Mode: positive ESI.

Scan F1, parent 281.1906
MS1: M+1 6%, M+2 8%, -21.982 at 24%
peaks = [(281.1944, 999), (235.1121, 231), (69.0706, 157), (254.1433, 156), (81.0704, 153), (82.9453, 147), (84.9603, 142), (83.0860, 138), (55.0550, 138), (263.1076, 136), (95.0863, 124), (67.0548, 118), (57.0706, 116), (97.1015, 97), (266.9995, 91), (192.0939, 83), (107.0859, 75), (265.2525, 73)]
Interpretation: Low-mass fragments fit 107.0859 C8H11+, 97.1015 C7H13+, 95.0863 C7H11+, 83.0860 C6H11+, 81.0704 C6H9+, 69.0706 C5H9+, 67.0548 C5H7+, 57.0706 C4H9+, 55.0550 C4H7+. Observed at 7.3 min. Collision energy 40.

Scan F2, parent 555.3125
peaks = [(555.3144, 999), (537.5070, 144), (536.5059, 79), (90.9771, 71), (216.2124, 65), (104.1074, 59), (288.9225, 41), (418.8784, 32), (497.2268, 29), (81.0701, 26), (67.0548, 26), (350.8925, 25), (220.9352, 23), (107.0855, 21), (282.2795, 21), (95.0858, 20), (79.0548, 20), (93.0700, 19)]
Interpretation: Low-mass fragments fit 107.0855 C8H11+, 104.1074 C5H14NO+, 95.0858 C7H11+, 93.0700 C7H9+, 81.0701 C6H9+, 79.0548 C6H7+, 67.0548 C5H7+. Commonly read as 104.1074 (choline), though other structures fit. Observed at 7.3 min. Collision energy 40.

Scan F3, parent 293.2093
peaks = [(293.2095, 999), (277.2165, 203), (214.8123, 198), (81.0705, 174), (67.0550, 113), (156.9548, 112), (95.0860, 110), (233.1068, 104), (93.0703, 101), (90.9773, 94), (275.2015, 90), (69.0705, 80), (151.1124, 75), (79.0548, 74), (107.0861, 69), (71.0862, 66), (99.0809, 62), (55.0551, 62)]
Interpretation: Low-mass fragments fit 99.0809 C6H11O+, 95.0860 C7H11+, 93.0703 C7H9+, 81.0705 C6H9+, 79.0548 C6H7+, 71.0862 C5H11+, 69.0705 C5H9+, 67.0550 C5H7+. The spectrum may be mixed. Observed at 7.3 min. Collision energy 40.

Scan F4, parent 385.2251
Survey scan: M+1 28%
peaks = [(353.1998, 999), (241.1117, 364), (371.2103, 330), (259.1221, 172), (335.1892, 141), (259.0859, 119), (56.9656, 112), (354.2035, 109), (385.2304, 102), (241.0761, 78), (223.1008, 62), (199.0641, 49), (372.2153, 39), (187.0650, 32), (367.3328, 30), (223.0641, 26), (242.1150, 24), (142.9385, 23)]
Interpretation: Precursor loses CH4O to 353.1998. Ranked ion formulas (unconfirmed): C19H34N2O4P+ (64% of fragment height). Observed at 7.3 min. Collision energy 40.

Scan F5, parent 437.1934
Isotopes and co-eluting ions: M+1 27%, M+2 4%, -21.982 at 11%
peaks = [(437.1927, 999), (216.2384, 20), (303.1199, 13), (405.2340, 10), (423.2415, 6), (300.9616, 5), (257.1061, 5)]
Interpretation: Ion formula probably C24H30NaO6+. This scan alone may not settle the call. Observed at 7.3 min. Collision energy 40.

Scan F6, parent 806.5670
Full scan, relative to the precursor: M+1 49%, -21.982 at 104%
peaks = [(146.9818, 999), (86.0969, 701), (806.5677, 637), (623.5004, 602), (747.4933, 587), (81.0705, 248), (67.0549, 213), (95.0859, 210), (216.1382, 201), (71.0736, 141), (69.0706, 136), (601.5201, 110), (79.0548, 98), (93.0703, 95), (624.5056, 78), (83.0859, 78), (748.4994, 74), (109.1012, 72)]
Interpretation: C44H82NNaO8P+; most likely C44H82NO8P as [M+Na]+. No structure assigned. Likely class: Glycerophospholipids. Observed at 7.3 min. Collision energy 40.
Peaks:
  806.5677 C44H82NNaO8P+ (precursor)
  747.4933 C41H73NaO8P+ (C3H9N lost)
  216.1382 C14H18NO+
  146.9818 C2H5NaO4P+
  109.1012 C8H13+
  95.0859 C7H11+
  93.0703 C7H9+
  86.0969 C5H12N+
  83.0859 C6H11+
  81.0705 C6H9+
  79.0548 C6H7+
  69.0706 C5H9+
  67.0549 C5H7+

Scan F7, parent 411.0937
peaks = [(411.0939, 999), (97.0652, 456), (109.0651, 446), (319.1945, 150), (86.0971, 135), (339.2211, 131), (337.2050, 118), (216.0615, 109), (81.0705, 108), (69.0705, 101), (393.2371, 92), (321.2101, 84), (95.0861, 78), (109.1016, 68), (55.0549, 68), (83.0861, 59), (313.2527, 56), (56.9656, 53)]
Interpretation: Low-mass fragments fit 109.1016 C8H13+, 109.0651 C7H9O+, 97.0652 C6H9O+, 95.0861 C7H11+, 86.0971 C5H12N+, 83.0861 C6H11+, 81.0705 C6H9+, 69.0705 C5H9+, 55.0549 C4H7+. Commonly read as 86.0971 (leucine or isoleucine immonium), though other structures fit. The spectrum may be mixed. Observed at 7.3 min. Collision energy 40.

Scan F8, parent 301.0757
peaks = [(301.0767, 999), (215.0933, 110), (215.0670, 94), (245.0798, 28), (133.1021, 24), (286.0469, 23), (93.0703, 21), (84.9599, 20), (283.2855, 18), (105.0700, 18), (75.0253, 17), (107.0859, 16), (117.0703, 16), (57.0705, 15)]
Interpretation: Low-mass fragments fit 133.1021 C10H13+, 117.0703 C9H9+, 107.0859 C8H11+, 105.0700 C8H9+, 93.0703 C7H9+, 57.0705 C4H9+. The spectrum may be mixed. Observed at 7.3 min. Collision energy 40.

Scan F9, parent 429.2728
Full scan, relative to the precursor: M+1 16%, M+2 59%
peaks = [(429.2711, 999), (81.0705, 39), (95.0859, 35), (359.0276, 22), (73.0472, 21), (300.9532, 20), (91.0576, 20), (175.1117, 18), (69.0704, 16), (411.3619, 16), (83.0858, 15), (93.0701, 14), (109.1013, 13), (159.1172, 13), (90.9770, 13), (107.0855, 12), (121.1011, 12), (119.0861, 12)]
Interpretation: Low-mass fragments fit 159.1172 C12H15+, 121.1011 C9H13+, 119.0861 C9H11+, 109.1013 C8H13+, 107.0855 C8H11+, 95.0859 C7H11+, 93.0701 C7H9+, 83.0858 C6H11+, 81.0705 C6H9+, 69.0704 C5H9+. Observed at 7.3 min. Collision energy 40.

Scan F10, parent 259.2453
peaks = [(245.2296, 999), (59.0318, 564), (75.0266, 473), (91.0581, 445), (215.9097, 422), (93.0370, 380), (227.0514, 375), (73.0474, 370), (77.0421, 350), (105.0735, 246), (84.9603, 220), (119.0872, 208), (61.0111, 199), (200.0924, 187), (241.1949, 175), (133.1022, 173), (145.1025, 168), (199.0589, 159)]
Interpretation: Unassigned. The spectrum may be mixed. Observed at 7.3 min. Collision energy 40.

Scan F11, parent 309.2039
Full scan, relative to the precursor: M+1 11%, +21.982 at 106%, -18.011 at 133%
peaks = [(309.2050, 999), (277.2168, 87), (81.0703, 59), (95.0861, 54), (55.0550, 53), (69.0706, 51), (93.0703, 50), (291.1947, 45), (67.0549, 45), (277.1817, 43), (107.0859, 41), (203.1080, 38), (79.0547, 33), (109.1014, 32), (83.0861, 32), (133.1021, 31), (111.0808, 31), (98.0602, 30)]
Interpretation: Ion formula probably C16H30NaO4+. The call may need more than this one scan. Observed at 7.3 min. Collision energy 40.
Peaks:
  309.2050 C16H30NaO4+ (precursor)
  291.1947 C16H28NaO3+ (H2O lost)
  133.1021 C10H13+ (C6H17NaO4 lost)
  111.0808 C7H11O+ (C9H19NaO3 lost)
  109.1014 C8H13+
  107.0859 C8H11+
  95.0861 C7H11+
  93.0703 C7H9+
  83.0861 C6H11+
  81.0703 C6H9+
  79.0547 C6H7+
  69.0706 C5H9+
  67.0549 C5H7+
  55.0550 C4H7+

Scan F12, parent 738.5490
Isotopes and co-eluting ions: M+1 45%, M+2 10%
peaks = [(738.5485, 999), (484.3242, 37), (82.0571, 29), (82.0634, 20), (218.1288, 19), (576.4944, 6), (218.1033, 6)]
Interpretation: Probably HexCer 34:1;O3, C40H77NO9, as [M+Na]+. Observed at 7.3 min. Collision energy 40.
Peaks:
  738.5485 C40H77NNaO9+ (precursor)
  484.3242 C24H47NNaO7+
  218.1033 C9H16NO5+
  82.0634 C3H9NNa+

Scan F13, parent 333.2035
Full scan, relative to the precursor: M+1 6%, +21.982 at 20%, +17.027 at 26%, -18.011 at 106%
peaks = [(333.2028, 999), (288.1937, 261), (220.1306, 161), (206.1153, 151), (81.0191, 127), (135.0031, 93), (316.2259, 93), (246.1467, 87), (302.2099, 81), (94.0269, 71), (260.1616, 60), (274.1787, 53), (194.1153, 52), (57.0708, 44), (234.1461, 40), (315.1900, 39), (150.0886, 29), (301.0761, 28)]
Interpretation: No annotation. Observed at 7.3 min. Collision energy 40.

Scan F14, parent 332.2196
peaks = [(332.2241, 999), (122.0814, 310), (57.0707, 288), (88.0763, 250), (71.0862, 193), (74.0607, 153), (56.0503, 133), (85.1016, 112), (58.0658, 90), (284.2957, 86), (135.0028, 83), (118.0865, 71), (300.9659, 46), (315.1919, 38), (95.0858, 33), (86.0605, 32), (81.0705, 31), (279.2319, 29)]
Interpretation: Ion formula probably C20H30NO3+. The spectrum may be mixed. Observed at 7.3 min. Collision energy 40.
Peaks:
  332.2241 C20H30NO3+ (precursor)
  122.0814 C4H12NO3+
  118.0865 C5H12NO2+
  95.0858 C7H11+
  88.0763 C4H10NO+
  86.0605 C4H8NO+
  85.1016 C6H13+
  81.0705 C6H9+
  74.0607 C3H8NO+
  71.0862 C5H11+
  58.0658 C3H8N+
  57.0707 C4H9+
  56.0503 C3H6N+

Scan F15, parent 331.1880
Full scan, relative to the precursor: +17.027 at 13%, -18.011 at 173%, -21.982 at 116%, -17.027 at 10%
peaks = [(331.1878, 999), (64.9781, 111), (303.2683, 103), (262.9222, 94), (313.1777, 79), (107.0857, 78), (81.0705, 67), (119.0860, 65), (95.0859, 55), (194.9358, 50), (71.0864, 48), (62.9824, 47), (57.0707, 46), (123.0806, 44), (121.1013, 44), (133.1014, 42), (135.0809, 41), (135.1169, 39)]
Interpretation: C18H28NaO4+; most likely C18H28O4 as [M+Na]+. No structure assigned. Observed at 7.3 min. Collision energy 40.
Peaks:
  331.1878 C18H28NaO4+ (precursor)
  313.1777 C18H26NaO3+ (H2O lost)
  135.1169 C10H15+ (C8H13NaO4 lost)
  135.0809 C9H11O+ (C9H17NaO3 lost)
  133.1014 C10H13+ (C8H15NaO4 lost)
  123.0806 C8H11O+
  121.1013 C9H13+
  119.0860 C9H11+
  107.0857 C8H11+
  95.0859 C7H11+
  81.0705 C6H9+
  71.0864 C5H11+
  57.0707 C4H9+

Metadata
Sample origin: Triticum aestivum
Acquired on: Thermo Q Exactive HF-X Orbitrap
Strain: Zhoumai 22
Extract: 80% methanol
Method: positive polarity, C18
Material: grain
Sample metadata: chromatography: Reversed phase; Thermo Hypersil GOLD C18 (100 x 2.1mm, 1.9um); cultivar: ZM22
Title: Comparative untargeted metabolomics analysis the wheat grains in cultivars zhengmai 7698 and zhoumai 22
